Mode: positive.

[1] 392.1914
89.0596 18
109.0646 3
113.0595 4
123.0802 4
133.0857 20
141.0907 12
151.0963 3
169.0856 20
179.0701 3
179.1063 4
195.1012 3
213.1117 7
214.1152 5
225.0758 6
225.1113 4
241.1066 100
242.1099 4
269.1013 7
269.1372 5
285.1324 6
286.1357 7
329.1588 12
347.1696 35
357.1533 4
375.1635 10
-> Precursor loses CH3NO to 347.1696. Ranked ion formulas (unconfirmed): C17H30NO9+ 0.84. The first would be C17H26O9 as [M+NH4]+. If C17H30NO9+: fragment formulas: 375.1635 C17H27O9+, 357.1533 C17H25O8+, 347.1696 C16H27O8+, 329.1588 C16H25O7+, 285.1324 C14H21O6+, 269.1372 C14H21O5+, 241.1066 C12H17O5+, 225.1113 C12H17O4+, 213.1117 C11H17O4+, 169.0856 C9H13O3+, 141.0907 C8H13O2+, 133.0857 C6H13O3+, 123.0802 C8H11O+, 89.0596 C4H9O2+. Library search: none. Observed at 159 s.

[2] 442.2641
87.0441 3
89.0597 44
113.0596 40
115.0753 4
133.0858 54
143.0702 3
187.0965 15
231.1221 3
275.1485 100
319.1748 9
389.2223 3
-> Tentative composition C19H40NO10+. This scan alone may not settle the call. Observed at 159 s.
Assigned peaks: m/z 89.0597 C4H9O2+; m/z 113.0596 C6H9O2+; m/z 115.0753 C6H11O2+; m/z 133.0858 C6H13O3+; m/z 187.0965 C9H15O4+

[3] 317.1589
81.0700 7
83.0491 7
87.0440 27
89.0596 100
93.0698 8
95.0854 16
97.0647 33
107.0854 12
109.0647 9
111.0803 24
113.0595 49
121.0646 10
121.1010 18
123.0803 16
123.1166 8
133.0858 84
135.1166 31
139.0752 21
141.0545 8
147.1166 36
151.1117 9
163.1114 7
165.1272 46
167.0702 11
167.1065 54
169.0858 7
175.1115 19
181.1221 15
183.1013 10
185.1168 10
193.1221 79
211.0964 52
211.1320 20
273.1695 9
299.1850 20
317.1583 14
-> Tentative composition C15H25O7+. This scan alone may not settle the call. Observed at 160 s.
Assigned peaks: m/z 81.0700 C6H9+; m/z 83.0491 C5H7O+; m/z 87.0440 C4H7O2+; m/z 89.0596 C4H9O2+; m/z 93.0698 C7H9+; m/z 95.0854 C7H11+; m/z 97.0647 C6H9O+; m/z 107.0854 C8H11+; m/z 109.0647 C7H9O+; m/z 111.0803 C7H11O+; m/z 113.0595 C6H9O2+; m/z 121.0646 C8H9O+; m/z 121.1010 C9H13+; m/z 123.0803 C8H11O+; m/z 123.1166 C9H15+; m/z 133.0858 C6H13O3+; m/z 135.1166 C10H15+; m/z 139.0752 C8H11O2+; m/z 141.0545 C7H9O3+; m/z 147.1166 C11H15+; m/z 151.1117 C10H15O+; m/z 163.1114 C11H15O+; m/z 165.1272 C11H17O+; m/z 167.0702 C9H11O3+; m/z 167.1065 C10H15O2+; m/z 169.0858 C9H13O3+; m/z 175.1115 C12H15O+; m/z 181.1221 C11H17O2+; m/z 183.1013 C10H15O3+; m/z 185.1168 C10H17O3+; m/z 193.1221 C12H17O2+; m/z 211.0964 C11H15O4+; m/z 211.1320 C12H19O3+; m/z 273.1695 C14H25O5+ (loss of CO2); m/z 317.1583 C15H25O7+ (precursor)

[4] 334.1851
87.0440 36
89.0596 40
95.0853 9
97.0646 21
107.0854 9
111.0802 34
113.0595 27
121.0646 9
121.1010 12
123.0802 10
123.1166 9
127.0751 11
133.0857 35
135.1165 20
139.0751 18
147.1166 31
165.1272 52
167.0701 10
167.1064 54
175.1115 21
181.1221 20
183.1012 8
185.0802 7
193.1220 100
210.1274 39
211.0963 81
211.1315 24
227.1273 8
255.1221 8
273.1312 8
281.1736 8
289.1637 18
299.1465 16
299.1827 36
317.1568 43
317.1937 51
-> Tentative composition C15H28NO7+. Observed at 160 s.
Assigned peaks: m/z 87.0440 C4H7O2+; m/z 89.0596 C4H9O2+; m/z 95.0853 C7H11+; m/z 97.0646 C6H9O+; m/z 107.0854 C8H11+; m/z 111.0802 C7H11O+; m/z 113.0595 C6H9O2+; m/z 121.0646 C8H9O+; m/z 121.1010 C9H13+; m/z 123.0802 C8H11O+; m/z 123.1166 C9H15+; m/z 127.0751 C7H11O2+; m/z 133.0857 C6H13O3+; m/z 135.1165 C10H15+; m/z 139.0751 C8H11O2+; m/z 147.1166 C11H15+; m/z 165.1272 C11H17O+; m/z 167.0701 C9H11O3+; m/z 167.1064 C10H15O2+; m/z 175.1115 C12H15O+; m/z 181.1221 C11H17O2+; m/z 183.1012 C10H15O3+; m/z 185.0802 C9H13O4+; m/z 193.1220 C12H17O2+; m/z 227.1273 C12H19O4+; m/z 255.1221 C13H19O5+ (loss of C2H9NO2); m/z 289.1637 C14H25O6+ (loss of CH3NO)

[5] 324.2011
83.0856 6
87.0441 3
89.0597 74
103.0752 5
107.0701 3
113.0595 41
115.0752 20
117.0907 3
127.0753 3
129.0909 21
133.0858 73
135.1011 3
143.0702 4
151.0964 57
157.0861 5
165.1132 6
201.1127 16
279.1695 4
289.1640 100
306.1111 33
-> Tentative composition C14H30NO7+. Observed at 160 s.
Assigned peaks: m/z 83.0856 C6H11+; m/z 89.0597 C4H9O2+; m/z 103.0752 C5H11O2+; m/z 113.0595 C6H9O2+; m/z 115.0752 C6H11O2+; m/z 129.0909 C7H13O2+; m/z 133.0858 C6H13O3+; m/z 151.0964 C6H15O4+; m/z 157.0861 C8H13O3+; m/z 289.1640 C14H25O6+ (loss of H2O + NH3)

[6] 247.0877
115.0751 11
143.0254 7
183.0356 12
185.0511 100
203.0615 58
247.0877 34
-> Ranked ion formulas (unconfirmed): C14H16O2P+ 0.87. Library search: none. Observed at 161 s.

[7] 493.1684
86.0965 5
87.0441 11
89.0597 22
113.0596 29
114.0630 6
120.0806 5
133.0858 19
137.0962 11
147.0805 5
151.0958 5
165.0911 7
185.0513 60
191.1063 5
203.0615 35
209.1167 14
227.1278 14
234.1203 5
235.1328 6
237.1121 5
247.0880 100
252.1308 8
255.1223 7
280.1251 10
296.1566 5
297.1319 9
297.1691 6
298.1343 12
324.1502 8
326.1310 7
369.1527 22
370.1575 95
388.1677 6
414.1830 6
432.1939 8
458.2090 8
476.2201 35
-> Possibly a dimer of the ion at 247.0880. Fragments with one fitting formula: 165.0911 C10H13O2+, 137.0962 C9H13O+, 133.0858 C6H13O3+, 120.0806 C8H10N+, 113.0596 C6H9O2+, 89.0597 C4H9O2+, 87.0441 C4H7O2+. Commonly read as 133.0858 (polyethylene glycol unit), 89.0597 (polyethylene glycol unit), though other structures fit. No formula scored well. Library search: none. Observed at 162 s.

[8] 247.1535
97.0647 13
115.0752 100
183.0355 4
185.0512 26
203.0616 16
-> Tentative composition C12H23O5+. Observed at 163 s.
Assigned peaks: m/z 97.0647 C6H9O+; m/z 115.0752 C6H11O2+

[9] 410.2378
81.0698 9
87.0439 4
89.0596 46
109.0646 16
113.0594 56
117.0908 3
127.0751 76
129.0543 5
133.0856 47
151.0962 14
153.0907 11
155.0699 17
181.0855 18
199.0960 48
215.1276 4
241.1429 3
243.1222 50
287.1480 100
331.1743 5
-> Ranked ion formulas (unconfirmed): C18H36NO9+ 0.65. The first would be C18H32O9 as [M+NH4]+. If C18H36NO9+: fragments: 331.1743 C16H27O7+, 215.1276 C11H19O4+, 199.0960 C10H15O4+, 181.0855 C10H13O3+, 155.0699 C8H11O3+, 153.0907 C9H13O2+, 151.0962 C6H15O4+, 133.0856 C6H13O3+, 129.0543 C6H9O3+, 127.0751 C7H11O2+, 113.0594 C6H9O2+, 109.0646 C7H9O+, 89.0596 C4H9O2+, 87.0439 C4H7O2+, 81.0698 C6H9+. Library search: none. Observed at 163 s.

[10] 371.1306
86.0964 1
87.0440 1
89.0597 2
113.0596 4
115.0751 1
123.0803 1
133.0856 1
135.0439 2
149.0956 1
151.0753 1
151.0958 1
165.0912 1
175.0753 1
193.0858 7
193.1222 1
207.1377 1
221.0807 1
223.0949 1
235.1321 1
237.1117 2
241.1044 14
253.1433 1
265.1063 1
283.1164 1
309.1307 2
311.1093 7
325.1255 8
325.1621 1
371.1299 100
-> Tentative composition C15H24NaO9+. Observed at 163 s.
Assigned peaks: m/z 87.0440 C4H7O2+; m/z 89.0597 C4H9O2+; m/z 113.0596 C6H9O2+; m/z 115.0751 C6H11O2+; m/z 133.0856 C6H13O3+; m/z 135.0439 C8H7O2+; m/z 151.0753 C9H11O2+; m/z 165.0912 C10H13O2+; m/z 175.0753 C11H11O2+; m/z 193.0858 C11H13O3+; m/z 207.1377 C13H19O2+; m/z 235.1321 C14H19O3+; m/z 237.1117 C13H17O4+; m/z 241.1044 C10H18NaO5+; m/z 253.1433 C14H21O4+; m/z 265.1063 C14H17O5+; m/z 283.1164 C14H19O6+ (loss of CH5NaO3); m/z 309.1307 C14H22NaO6+ (loss of CH2O3); m/z 311.1093 C13H20NaO7+ (loss of C2H4O2); m/z 325.1255 C14H22NaO7+ (loss of CH2O2); m/z 371.1299 C15H24NaO9+ (precursor)

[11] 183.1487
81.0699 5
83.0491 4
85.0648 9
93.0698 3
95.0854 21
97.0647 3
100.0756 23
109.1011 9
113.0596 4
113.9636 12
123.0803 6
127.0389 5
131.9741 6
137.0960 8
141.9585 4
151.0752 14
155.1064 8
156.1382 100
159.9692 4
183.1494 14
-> C10H19N2O+; most likely C10H18N2O as [M+H]+. No structure assigned. Observed at 164 s.
Assigned peaks: m/z 81.0699 C6H9+; m/z 85.0648 C5H9O+ (loss of C5H10N2); m/z 95.0854 C7H11+ (loss of C3H8N2O); m/z 100.0756 C5H10NO+ (loss of C5H9N); m/z 109.1011 C8H13+ (loss of C2H6N2O); m/z 123.0803 C8H11O+ (loss of C2H8N2); m/z 137.0960 C9H13O+ (loss of CH6N2); m/z 156.1382 C9H18NO+ (loss of HCN); m/z 183.1494 C10H19N2O+ (precursor)

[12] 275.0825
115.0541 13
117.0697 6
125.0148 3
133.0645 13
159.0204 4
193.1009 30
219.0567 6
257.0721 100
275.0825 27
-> Precursor loses H2O to 257.0721. Ranked ion formulas (unconfirmed): C16H16ClO2+ 0.78; C15H16O3P+ 0.19. The first would be C16H15ClO2 as [M+H]+. If C16H16ClO2+: fragments: 257.0721 C16H14ClO+, 219.0567 C13H12ClO+, 193.1009 C15H13+, 133.0645 C9H9O+, 117.0697 C9H9+, 115.0541 C9H7+. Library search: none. Observed at 165 s.

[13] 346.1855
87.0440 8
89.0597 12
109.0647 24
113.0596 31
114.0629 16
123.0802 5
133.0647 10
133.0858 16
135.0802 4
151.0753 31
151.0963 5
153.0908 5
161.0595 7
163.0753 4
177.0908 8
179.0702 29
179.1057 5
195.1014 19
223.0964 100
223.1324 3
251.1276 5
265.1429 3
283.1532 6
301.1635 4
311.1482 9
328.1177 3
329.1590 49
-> C16H28NO7+; most likely C16H24O7 as [M+NH4]+. No structure assigned. Observed at 167 s.
Assigned peaks: m/z 87.0440 C4H7O2+; m/z 89.0597 C4H9O2+; m/z 109.0647 C7H9O+; m/z 113.0596 C6H9O2+; m/z 123.0802 C8H11O+; m/z 133.0647 C9H9O+; m/z 133.0858 C6H13O3+; m/z 151.0753 C9H11O2+; m/z 151.0963 C6H15O4+; m/z 153.0908 C9H13O2+; m/z 161.0595 C10H9O2+; m/z 177.0908 C11H13O2+; m/z 179.0702 C10H11O3+; m/z 179.1057 C11H15O2+; m/z 195.1014 C11H15O3+; m/z 251.1276 C14H19O4+ (loss of C2H9NO3); m/z 283.1532 C15H23O5+ (loss of CH5NO2); m/z 301.1635 C15H25O6+ (loss of CH3NO); m/z 311.1482 C16H23O6+ (loss of H2O + NH3); m/z 329.1590 C16H25O7+ (loss of NH3)

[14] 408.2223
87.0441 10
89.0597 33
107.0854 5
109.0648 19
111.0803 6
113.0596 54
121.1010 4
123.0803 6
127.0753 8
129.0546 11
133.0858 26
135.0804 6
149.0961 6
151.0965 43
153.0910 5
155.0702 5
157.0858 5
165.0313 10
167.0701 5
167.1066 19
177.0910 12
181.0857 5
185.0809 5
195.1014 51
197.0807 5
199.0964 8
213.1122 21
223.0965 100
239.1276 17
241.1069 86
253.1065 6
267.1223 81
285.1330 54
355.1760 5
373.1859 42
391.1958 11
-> Tentative composition C18H34NO9+. The call may need more than this one scan. Observed at 168 s.
Assigned peaks: m/z 87.0441 C4H7O2+; m/z 89.0597 C4H9O2+; m/z 107.0854 C8H11+; m/z 109.0648 C7H9O+; m/z 111.0803 C7H11O+; m/z 113.0596 C6H9O2+; m/z 121.1010 C9H13+; m/z 123.0803 C8H11O+; m/z 127.0753 C7H11O2+; m/z 129.0546 C6H9O3+; m/z 133.0858 C6H13O3+; m/z 135.0804 C9H11O+; m/z 149.0961 C10H13O+; m/z 151.0965 C6H15O4+; m/z 153.0910 C9H13O2+; m/z 155.0702 C8H11O3+; m/z 157.0858 C8H13O3+; m/z 167.0701 C9H11O3+; m/z 167.1066 C10H15O2+; m/z 177.0910 C11H13O2+; m/z 181.0857 C10H13O3+; m/z 185.0809 C9H13O4+; m/z 195.1014 C11H15O3+; m/z 197.0807 C10H13O4+; m/z 199.0964 C10H15O4+; m/z 213.1122 C11H17O4+; m/z 223.0965 C12H15O4+; m/z 355.1760 C18H27O7+ (loss of 2 H2O + NH3); m/z 373.1859 C18H29O8+ (loss of H2O + NH3); m/z 391.1958 C18H31O9+ (loss of NH3)

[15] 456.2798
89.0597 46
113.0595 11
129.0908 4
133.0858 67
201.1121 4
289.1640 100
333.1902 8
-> Tentative composition C21H38N5O6+. This scan alone may not settle the call. Observed at 170 s.
Assigned peaks: m/z 113.0595 C6H9O2+; m/z 201.1121 C10H17O4+; m/z 289.1640 C14H25O6+

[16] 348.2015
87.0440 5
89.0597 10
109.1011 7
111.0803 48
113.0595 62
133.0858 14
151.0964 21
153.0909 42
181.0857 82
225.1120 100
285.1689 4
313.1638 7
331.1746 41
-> C16H30NO7+; most likely C16H26O7 as [M+NH4]+. No structure assigned. Observed at 173 s.
Assigned peaks: m/z 87.0440 C4H7O2+; m/z 89.0597 C4H9O2+; m/z 109.1011 C8H13+; m/z 111.0803 C7H11O+; m/z 113.0595 C6H9O2+; m/z 133.0858 C6H13O3+; m/z 151.0964 C6H15O4+; m/z 153.0909 C9H13O2+; m/z 181.0857 C10H13O3+; m/z 313.1638 C16H25O6+ (loss of H2O + NH3); m/z 331.1746 C16H27O7+ (loss of NH3)
Ranked candidates for C16H26O7 [M+NH4]+: CC12CCC(C(=O)OCCOCCOCCO)(OC1=O)C2(C)C (in silico) 9%; Tetraethylene glycol dimethacrylate, C=C(C)C(=O)OCCOCCOCCOCCOC(=O)C(=C)C 4%; none of these 87%

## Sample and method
Source: Homo sapiens
Instrument: Q Exactive
Sample: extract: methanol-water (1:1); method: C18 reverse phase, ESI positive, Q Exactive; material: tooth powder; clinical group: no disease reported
Project: phase2 1000 teeth
Keywords: Teeth, Stains
